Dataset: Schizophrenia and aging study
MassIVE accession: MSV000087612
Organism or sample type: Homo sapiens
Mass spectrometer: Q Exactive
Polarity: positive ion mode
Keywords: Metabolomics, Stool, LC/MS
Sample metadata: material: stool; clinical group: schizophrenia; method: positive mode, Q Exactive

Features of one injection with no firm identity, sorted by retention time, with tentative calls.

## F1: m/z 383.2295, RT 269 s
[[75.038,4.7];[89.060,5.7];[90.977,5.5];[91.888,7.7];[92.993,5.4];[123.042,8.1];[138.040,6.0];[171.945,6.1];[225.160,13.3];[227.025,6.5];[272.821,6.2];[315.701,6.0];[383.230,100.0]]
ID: Best ion formula, uncertain: C21H32N2NaO3+. This ion alone may not settle the call.

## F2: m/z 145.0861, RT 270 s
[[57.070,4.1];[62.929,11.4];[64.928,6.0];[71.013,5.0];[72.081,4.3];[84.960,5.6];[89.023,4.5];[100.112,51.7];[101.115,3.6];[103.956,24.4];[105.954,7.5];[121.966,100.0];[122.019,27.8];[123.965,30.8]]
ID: Best ion formula, uncertain: C7H13O3+. The call may need more than this one scan. Much of the strong signal is not assigned to this ion.

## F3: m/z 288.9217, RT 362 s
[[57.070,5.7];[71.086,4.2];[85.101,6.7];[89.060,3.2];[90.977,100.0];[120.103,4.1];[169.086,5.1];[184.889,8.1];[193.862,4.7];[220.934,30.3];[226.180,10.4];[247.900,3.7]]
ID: Fragments with one fitting formula: 85.101 C6H13+, 57.070 C4H9+.

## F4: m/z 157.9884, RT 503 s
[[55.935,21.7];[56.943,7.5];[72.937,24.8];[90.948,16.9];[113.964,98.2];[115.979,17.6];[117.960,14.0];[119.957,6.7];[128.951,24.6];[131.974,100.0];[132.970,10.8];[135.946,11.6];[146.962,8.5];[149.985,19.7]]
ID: Reads as inorganic or metal-containing ion.
